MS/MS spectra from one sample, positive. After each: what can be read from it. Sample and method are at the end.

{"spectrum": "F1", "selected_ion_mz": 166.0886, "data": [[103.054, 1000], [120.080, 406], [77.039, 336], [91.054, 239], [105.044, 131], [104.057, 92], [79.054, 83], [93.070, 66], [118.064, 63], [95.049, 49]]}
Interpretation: Peaks explained: 120.080 C8H10N+, 103.054 C8H7+. Tentatively Phenylalanine, NC(Cc1ccccc1)C(=O)O (C9H11NO2, [M+H]+). (p = 0.67). Retention 0.5 min.
Structure candidates for C9H11NO2 [M+H]+, most likely first: Phenylalanine, NC(Cc1ccccc1)C(=O)O: 67%; something else: 33%

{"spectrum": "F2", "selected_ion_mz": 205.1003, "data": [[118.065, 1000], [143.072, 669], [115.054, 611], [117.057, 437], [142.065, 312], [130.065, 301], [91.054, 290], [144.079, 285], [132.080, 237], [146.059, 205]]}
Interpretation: Assigned ions: 142.065 C10H8N+, 118.065 C8H8N+, 115.054 C9H7+. C11H13N2O2+; most likely C11H12N2O2 as [M+H]+. No structure assigned. Likely class: Indoles and derivatives. (p = 0.86). Retention 1.0 min.
Structure candidates for C11H12N2O2 [M+H]+, most likely first: Tryptophan, NC(Cc1c[nH]c2ccccc12)C(=O)O: 16%; something else: 84%

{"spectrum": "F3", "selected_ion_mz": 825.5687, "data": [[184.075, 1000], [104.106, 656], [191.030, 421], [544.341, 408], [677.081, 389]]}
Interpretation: C45H82N2O9P+; most likely C45H78NO9P as [M+NH4]+. No structure assigned. (p = 0.78). Retention 6.5 min.

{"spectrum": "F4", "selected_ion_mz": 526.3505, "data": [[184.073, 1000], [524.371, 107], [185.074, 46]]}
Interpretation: C25H53NO8P+; most likely C25H52NO8P as [M+H]+. No structure assigned. Likely class: Glycerophospholipids. (p = 0.90). Retention 6.9 min.

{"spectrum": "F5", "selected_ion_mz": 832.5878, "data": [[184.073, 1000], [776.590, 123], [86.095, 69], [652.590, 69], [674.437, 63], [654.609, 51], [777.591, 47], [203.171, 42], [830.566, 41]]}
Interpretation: Ion formula probably C46H84NNaO8P+. This scan alone may not settle the call. (p = 0.56). Retention 7.9 min.

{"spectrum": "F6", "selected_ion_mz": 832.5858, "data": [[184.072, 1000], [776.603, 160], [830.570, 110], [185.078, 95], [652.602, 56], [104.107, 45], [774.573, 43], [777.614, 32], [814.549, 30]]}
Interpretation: Fragments: 774.573 C46H81NO6P+, 652.602 C44H78NO2+, 104.107 C5H14NO+. Probably PC 40:7, C48H82NO8P, as [M+H]+. (p = 0.73). Retention 8.2 min.

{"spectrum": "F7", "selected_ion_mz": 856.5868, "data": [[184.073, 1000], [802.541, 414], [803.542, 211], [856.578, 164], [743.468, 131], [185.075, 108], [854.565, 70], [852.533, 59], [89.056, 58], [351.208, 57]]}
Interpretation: Assigned ions: 803.542 C50H76O6P+, 802.541 C46H77NO8P+. C50H83NO8P+; most likely C50H84NO9P as [M+H-H2O]+. No structure assigned. (p = 0.77). Retention 8.8 min.

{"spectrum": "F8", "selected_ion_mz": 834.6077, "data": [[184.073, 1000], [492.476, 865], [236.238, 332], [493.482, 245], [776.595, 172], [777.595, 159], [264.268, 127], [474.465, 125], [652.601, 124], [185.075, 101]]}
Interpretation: Tentatively the lipid PC 40:6 (C48H84NO8P, [M+H]+). This scan alone may not settle the call. (p = 0.64). Retention 8.9 min.

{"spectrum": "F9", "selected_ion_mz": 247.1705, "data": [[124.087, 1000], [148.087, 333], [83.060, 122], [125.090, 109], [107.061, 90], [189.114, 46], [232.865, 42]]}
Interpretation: Fragment formulas: 189.114 C10H13N4+, 148.087 C8H10N3+, 124.087 C6H10N3+, 107.061 C6H7N2+, 83.060 C4H7N2+. Ion formula probably C12H19N6+. (p = 0.74). Retention 9.8 min.

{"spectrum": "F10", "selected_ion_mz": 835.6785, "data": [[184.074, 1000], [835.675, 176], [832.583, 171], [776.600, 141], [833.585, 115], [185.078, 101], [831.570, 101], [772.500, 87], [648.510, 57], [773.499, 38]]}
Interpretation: Losses from the precursor: C3H9N to 776.600. Tentatively the lipid SM 44:5;O2 (C49H91N2O6P, [M+H]+). This scan alone may not settle the call. (p = 0.59). Retention 10.0 min.

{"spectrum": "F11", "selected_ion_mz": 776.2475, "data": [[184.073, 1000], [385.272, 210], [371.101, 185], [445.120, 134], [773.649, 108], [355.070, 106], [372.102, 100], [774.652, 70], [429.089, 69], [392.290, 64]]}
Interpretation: Reads as siloxane background ion. This scan alone may not settle the call. (p = 0.93). Retention 10.0 min.

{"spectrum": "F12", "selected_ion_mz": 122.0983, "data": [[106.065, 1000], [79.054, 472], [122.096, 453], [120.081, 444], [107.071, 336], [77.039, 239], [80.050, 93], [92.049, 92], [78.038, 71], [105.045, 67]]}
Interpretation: Peaks explained: 106.065 C7H8N+, 92.049 C6H6N+, 80.050 C5H6N+, 79.054 C6H7+, 77.039 C6H5+. C8H12N+; most likely C8H11N as [M+H]+. No structure assigned. (p = 0.88). Retention 12.2 min.
Structure candidates for C8H11N [M+H]+, most likely first: 2,4,6-Trimethylpyridine, Cc1cc(C)nc(C)c1: 25%; 2,4-Dimethylaniline, Cc1ccc(N)c(C)c1: 7%; N,N-Dimethylaniline, CN(C)c1ccccc1: 4%; something else: 64%

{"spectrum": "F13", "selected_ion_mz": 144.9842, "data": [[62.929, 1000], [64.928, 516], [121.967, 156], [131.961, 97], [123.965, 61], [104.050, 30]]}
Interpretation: Reads as inorganic or metal-containing ion. (p = 0.80). Retention 12.2 min.

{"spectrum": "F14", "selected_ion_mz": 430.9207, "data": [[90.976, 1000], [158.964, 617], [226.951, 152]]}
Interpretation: Reads as salt cluster ion (C6H6O12Na7+). (p = 0.84). Retention 12.2 min.

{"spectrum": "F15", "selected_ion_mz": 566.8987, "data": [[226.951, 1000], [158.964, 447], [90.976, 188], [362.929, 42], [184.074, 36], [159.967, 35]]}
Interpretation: Reads as inorganic or metal-containing ion. (p = 0.80). Retention 12.2 min.

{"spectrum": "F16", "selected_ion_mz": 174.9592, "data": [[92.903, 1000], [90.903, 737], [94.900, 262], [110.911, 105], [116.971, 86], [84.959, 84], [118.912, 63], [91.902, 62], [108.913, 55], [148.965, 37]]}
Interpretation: Reads as inorganic or metal-containing ion. (p = 0.80). Retention 12.2 min.

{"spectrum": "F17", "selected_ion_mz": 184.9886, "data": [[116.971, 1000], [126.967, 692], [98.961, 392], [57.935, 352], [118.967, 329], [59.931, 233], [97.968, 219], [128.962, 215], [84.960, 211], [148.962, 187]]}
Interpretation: Reads as inorganic or metal-containing ion. (p = 0.80). Retention 12.2 min.

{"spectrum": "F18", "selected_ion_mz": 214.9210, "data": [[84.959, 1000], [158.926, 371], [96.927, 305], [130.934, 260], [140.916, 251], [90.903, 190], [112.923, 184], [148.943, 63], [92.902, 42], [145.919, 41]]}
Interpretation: Reads as inorganic or metal-containing ion. (p = 0.80). Retention 12.3 min.

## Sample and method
Species: Homo sapiens
MS platform: maXis
Run details: material: blood serum; clinical group: inflammatory bowel disease
Project: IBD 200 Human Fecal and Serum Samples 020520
Tags: human, fecal, IBD
